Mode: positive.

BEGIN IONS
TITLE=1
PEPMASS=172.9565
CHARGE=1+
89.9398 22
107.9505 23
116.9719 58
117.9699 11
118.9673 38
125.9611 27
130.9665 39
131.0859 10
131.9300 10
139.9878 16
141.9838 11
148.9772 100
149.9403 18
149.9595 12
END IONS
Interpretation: Reads as inorganic or metal-containing ion. Retention time: 7.0 min.

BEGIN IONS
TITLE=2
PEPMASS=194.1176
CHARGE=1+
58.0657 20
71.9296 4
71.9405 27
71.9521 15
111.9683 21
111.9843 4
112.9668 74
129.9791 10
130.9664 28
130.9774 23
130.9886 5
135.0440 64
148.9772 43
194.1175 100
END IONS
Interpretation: The ion is C11H16NO2+. Some main peaks are unassigned, so the spectrum may be mixed. Retention time: 7.2 min.

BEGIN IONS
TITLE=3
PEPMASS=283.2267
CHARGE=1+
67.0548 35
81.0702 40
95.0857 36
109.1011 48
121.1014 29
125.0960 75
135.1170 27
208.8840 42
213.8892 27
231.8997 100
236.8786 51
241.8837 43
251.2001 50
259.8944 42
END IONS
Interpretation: Tentative composition C17H31O3+. Retention time: 7.2 min.
Peaks:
67.0548 = C5H7+
81.0702 = C6H9+
95.0857 = C7H11+ (C10H20O3 lost)
109.1011 = C8H13+ (C9H18O3 lost)
121.1014 = C9H13+ (C8H18O3 lost)
125.0960 = C8H13O+ (C9H18O2 lost)
135.1170 = C10H15+ (C7H16O3 lost)
251.2001 = C16H27O2+ (CH4O lost)

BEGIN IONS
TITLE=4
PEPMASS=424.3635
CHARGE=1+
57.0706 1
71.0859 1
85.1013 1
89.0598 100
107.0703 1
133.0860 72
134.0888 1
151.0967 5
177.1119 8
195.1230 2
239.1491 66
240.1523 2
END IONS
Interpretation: [M+NH4]+ of C22H46O6; probably Laureth-5, CCCCCCCCCCCCOCCOCCOCCOCCOCCO or a near isomer. Likely class: Organooxygen compounds. Retention time: 7.0 min.
Peaks:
151.0967 = C6H15O4+
239.1491 = C10H23O6+ (C12H27N lost)
Structure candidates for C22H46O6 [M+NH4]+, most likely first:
Laureth-5, CCCCCCCCCCCCOCCOCCOCCOCCOCCO, p=0.49
CCCCCCCCCCC(C)OCCOCCOCCOCCOCCO, p=0.17
CCCCCCCCCC(CC)OCCOCCOCCOCCOCCO, p=0.09
CCCCCCCC(CCCC)OCCOCCOCCOCCOCCO, p=0.04
none of these, p=0.21

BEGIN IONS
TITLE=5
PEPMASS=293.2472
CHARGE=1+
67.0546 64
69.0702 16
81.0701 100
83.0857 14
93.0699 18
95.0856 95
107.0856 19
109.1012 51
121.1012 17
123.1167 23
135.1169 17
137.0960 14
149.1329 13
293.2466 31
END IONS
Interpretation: A weak lead: FA 18:3 methyl ester, C19H32O2, [M+H]+. Retention time: 7.1 min.
Peaks:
67.0546 = C5H7+
69.0702 = C5H9+
81.0701 = C6H9+
83.0857 = C6H11+
93.0699 = C7H9+
95.0856 = C7H11+ (C12H22O2 lost)
107.0856 = C8H11+ (C11H22O2 lost)
109.1012 = C8H13+ (C11H20O2 lost)
121.1012 = C9H13+ (C10H20O2 lost)
123.1167 = C9H15+ (C10H18O2 lost)
135.1169 = C10H15+ (C9H18O2 lost)
137.0960 = C9H13O+ (C10H20O lost)
149.1329 = C11H17+ (C8H16O2 lost)
293.2466 = C19H33O2+ (precursor)

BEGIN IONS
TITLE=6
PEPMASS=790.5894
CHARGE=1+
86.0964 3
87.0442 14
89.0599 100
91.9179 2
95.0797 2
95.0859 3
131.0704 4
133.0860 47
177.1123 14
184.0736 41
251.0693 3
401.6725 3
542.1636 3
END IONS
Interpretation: Fragments with one fitting formula: 133.0860 C6H13O3+, 89.0599 C4H9O2+, 87.0442 C4H7O2+. Possible markers: 133.0860 (polyethylene glycol unit), 89.0599 (polyethylene glycol unit). Retention time: 7.2 min.

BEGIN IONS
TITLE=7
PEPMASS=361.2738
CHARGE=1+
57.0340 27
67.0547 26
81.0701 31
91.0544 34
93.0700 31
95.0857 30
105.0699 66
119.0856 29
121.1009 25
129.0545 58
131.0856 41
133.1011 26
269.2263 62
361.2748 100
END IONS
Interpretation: Likely the lipid MG 20:4 (C23H38O4, [M+H-H2O]+). Retention time: 7.3 min.
Peaks:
57.0340 = C3H5O+
67.0547 = C5H7+
81.0701 = C6H9+
91.0544 = C7H7+
93.0700 = C7H9+
95.0857 = C7H11+
105.0699 = C8H9+
119.0856 = C9H11+
121.1009 = C9H13+
129.0545 = C6H9O3+
131.0856 = C10H11+
133.1011 = C10H13+
269.2263 = C20H29+ (C3H8O3 lost)
361.2748 = C23H37O3+ (precursor)

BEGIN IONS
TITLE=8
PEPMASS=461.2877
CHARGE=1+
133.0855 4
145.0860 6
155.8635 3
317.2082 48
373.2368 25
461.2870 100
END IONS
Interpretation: Tentative composition C25H42NaO6+. A better scan would help confirm this. Retention time: 7.3 min.
Peaks:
145.0860 = C7H13O3+
317.2082 = C18H30NaO3+ (C7H12O3 lost)
373.2368 = C23H33O4+ (C2H9NaO2 lost)
461.2870 = C25H42NaO6+ (precursor)
Structure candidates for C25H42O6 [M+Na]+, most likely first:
krempfielin N, C=C1C(O)CC(C(C)C)C2C1C1CC(C)(O)C(OC)CCC(C)(OC(=O)CCC)C2O1, p=0.19
krempfielin B, C=C1CCC(C(C)C)C2C1C1OC2C(C)(OC(=O)CCC)CCC(OC)C(C)(O)C1O, p=0.09
none of these, p=0.72

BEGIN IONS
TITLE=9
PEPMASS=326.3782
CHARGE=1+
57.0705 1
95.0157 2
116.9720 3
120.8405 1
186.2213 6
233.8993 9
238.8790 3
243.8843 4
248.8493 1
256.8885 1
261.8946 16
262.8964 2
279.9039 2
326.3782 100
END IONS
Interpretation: Tentative composition C22H48N+. Retention time: 7.3 min.

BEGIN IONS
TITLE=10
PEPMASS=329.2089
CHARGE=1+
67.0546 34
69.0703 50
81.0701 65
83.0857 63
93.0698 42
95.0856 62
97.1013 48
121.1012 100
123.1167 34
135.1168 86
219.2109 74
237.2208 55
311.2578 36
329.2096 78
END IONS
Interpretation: Formula candidates: C19H30NaO3+ (96% of fragment height). Fragments with one fitting formula: 135.1168 C10H15+, 123.1167 C9H15+, 121.1012 C9H13+, 97.1013 C7H13+, 95.0856 C7H11+, 93.0698 C7H9+, 83.0857 C6H11+, 81.0701 C6H9+, 69.0703 C5H9+, 67.0546 C5H7+. Retention time: 7.1 min.

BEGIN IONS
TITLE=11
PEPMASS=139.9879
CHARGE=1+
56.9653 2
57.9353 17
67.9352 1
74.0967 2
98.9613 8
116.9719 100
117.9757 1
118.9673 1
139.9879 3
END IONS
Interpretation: Reads as inorganic or metal-containing ion. A better scan would help confirm this. Retention time: 7.3 min.

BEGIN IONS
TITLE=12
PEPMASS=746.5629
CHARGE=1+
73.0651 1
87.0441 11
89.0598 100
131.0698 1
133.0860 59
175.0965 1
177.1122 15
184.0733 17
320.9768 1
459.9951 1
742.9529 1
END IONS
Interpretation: Tentative composition C37H80NO13+. Likely class: Organooxygen compounds. Retention time: 7.2 min.
Peaks:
87.0441 = C4H7O2+
89.0598 = C4H9O2+
133.0860 = C6H13O3+
177.1122 = C8H17O4+
184.0733 = C9H12O4+•
Structure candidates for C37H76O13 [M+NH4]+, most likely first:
CCCCCCCCCCCCCOCCOCCOCCOCCOCCOCCOCCOCCOCCOCCOCCOCCO, p=0.16
CCCCCCCCCCCC(C)OCCOCCOCCOCCOCCOCCOCCOCCOCCOCCOCCOCCO (in silico), p=0.06
none of these, p=0.78

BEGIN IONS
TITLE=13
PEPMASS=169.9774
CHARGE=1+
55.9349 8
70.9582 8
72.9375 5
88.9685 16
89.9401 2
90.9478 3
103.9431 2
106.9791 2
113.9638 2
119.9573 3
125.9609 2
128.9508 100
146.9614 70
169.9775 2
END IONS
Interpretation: Reads as inorganic or metal-containing ion. Retention time: 7.1 min.

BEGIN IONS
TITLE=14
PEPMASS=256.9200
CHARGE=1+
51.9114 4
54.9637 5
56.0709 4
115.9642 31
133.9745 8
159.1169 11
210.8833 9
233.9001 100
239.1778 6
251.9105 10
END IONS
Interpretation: Reads as inorganic or metal-containing ion. Retention time: 7.3 min.

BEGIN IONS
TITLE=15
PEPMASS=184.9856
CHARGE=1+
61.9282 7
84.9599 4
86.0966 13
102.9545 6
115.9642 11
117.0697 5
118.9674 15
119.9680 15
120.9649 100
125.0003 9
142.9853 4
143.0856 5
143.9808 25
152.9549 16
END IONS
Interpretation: Reads as inorganic or metal-containing ion. Retention time: 7.2 min.

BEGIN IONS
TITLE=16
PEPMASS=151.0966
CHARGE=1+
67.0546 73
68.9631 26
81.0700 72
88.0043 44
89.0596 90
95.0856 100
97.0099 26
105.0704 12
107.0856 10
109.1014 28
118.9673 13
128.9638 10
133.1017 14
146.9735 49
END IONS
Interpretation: The ion is C6H15O4+. Retention time: 7.1 min.

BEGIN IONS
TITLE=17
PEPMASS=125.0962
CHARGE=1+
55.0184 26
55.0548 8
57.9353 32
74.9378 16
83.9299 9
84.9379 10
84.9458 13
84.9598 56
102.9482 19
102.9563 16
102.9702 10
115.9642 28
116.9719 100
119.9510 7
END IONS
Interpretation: The ion is C8H13O+. A better scan would help confirm this. Some main peaks are unassigned, so the spectrum may be mixed. Retention time: 7.2 min.

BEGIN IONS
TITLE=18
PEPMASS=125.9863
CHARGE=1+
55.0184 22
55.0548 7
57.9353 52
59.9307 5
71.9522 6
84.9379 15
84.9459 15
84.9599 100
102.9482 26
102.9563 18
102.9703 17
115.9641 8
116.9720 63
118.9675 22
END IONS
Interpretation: Reads as inorganic or metal-containing ion. Retention time: 7.2 min.

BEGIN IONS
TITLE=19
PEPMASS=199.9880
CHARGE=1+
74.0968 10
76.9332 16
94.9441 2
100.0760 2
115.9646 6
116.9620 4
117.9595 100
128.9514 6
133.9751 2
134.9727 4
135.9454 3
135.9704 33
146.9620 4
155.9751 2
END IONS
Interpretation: Reads as inorganic or metal-containing ion. Retention time: 7.2 min.

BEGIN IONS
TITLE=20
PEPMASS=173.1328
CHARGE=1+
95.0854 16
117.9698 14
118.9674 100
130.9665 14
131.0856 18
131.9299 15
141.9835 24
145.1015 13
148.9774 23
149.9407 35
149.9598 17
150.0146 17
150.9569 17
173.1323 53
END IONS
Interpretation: The ion is C13H17+. A better scan would help confirm this. Some main peaks are unassigned, so the spectrum may be mixed. Retention time: 7.1 min.

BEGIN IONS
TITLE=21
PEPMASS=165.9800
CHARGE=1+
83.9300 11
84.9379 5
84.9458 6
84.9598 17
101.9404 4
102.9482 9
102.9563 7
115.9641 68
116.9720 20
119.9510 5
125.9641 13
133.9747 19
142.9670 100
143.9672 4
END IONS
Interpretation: Reads as inorganic or metal-containing ion. Retention time: 7.2 min.

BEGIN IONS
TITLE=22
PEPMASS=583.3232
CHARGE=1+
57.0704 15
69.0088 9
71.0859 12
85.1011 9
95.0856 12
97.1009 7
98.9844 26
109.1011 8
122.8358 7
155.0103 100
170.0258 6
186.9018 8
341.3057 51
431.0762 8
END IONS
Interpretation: Likely the lipid LPI 18:0 (C27H53O12P, [M+H-H2O]+). Retention time: 7.1 min.
Peaks:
57.0704 = C4H9+
71.0859 = C5H11+
85.1011 = C6H13+
95.0856 = C7H11+
97.1009 = C7H13+
98.9844 = H4O4P+
109.1011 = C8H13+
155.0103 = C3H8O5P+
341.3057 = C21H41O3+

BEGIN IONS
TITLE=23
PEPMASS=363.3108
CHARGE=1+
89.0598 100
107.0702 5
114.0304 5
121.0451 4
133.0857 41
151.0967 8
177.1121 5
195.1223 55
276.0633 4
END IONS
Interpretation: Tentatively 3,6,9,12-Tetraoxatetracosan-1-ol, CCCCCCCCCCCCOCCOCCOCCOCCO or a related isomer (C20H42O5, [M+H]+). Likely class: Organooxygen compounds. Retention time: 7.0 min.
Peaks:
107.0702 = C4H11O3+
151.0967 = C6H15O4+
195.1223 = C8H19O5+ (C12H24 lost)
Structure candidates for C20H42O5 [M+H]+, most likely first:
3,6,9,12-Tetraoxatetracosan-1-ol, CCCCCCCCCCCCOCCOCCOCCOCCO, p=0.50
2-[2-[2-(2-dodecan-2-yloxyethoxy)ethoxy]ethoxy]ethanol, CCCCCCCCCCC(C)OCCOCCOCCOCCO, p=0.08
none of these, p=0.42

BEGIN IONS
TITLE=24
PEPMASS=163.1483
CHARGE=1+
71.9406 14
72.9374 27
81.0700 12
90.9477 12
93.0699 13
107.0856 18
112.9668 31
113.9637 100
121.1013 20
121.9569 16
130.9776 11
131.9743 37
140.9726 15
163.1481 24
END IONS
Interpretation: The ion is C12H19+. A better scan would help confirm this. Some main peaks are unassigned, so the spectrum may be mixed. Retention time: 7.1 min.

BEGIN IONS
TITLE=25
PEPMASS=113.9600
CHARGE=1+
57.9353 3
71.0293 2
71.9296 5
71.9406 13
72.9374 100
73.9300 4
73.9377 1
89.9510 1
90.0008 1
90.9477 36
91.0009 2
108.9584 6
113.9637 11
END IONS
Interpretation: Reads as inorganic or metal-containing ion. Retention time: 7.1 min.

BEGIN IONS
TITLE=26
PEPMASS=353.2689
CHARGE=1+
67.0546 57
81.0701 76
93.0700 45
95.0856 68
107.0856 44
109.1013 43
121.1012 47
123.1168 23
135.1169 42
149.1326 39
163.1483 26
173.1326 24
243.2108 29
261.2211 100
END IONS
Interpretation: A weak lead: MG 18:3, C21H36O4, [M+H]+. Retention time: 7.0 min.
Peaks:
67.0546 = C5H7+
81.0701 = C6H9+
93.0700 = C7H9+
95.0856 = C7H11+
107.0856 = C8H11+
109.1013 = C8H13+
121.1012 = C9H13+
123.1168 = C9H15+
135.1169 = C10H15+
149.1326 = C11H17+
163.1483 = C12H19+ (C9H18O4 lost)
173.1326 = C13H17+ (C8H20O4 lost)
243.2108 = C18H27+ (C3H10O4 lost)
261.2211 = C18H29O+ (C3H8O3 lost)

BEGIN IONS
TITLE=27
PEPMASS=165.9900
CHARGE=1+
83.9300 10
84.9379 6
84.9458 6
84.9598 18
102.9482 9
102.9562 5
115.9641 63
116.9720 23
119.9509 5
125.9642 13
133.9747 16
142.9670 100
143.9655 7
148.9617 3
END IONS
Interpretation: Reads as inorganic or metal-containing ion. Retention time: 7.0 min.

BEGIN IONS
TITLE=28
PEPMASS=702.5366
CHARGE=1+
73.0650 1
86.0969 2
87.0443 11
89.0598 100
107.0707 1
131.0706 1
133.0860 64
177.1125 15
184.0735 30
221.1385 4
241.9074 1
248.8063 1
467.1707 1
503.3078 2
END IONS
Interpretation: Ion C35H76NO12+, likely [M+NH4]+ of C35H72O12; structure open. Likely class: Organooxygen compounds. Retention time: 7.3 min.
Peaks:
87.0443 = C4H7O2+
89.0598 = C4H9O2+
133.0860 = C6H13O3+
177.1125 = C8H17O4+
184.0735 = C9H12O4+•
221.1385 = C10H21O5+
Structure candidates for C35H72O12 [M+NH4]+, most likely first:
CCCCCCCCCCCCCOCCOCCOCCOCCOCCOCCOCCOCCOCCOCCOCCO, p=0.46
CC(C)CCCCCCCCCCOCCOCCOCCOCCOCCOCCOCCOCCOCCOCCOCCO, p=0.04
none of these, p=0.50

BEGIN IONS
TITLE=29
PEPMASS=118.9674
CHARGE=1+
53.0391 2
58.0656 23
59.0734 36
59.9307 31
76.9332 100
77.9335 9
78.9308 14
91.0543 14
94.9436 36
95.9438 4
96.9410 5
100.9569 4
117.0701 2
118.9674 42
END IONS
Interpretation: Reads as inorganic or metal-containing ion. Retention time: 7.2 min.

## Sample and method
Species: Mus musculus
Instrument: Q Exactive
Preparation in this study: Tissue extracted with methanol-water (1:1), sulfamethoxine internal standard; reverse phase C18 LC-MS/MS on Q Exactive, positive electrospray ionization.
Sex: female
Extract: methanol-water (1:1)
Material: adrenal gland
Method: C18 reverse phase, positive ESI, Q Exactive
Title: ABX 3D Mouse Plates 17-21
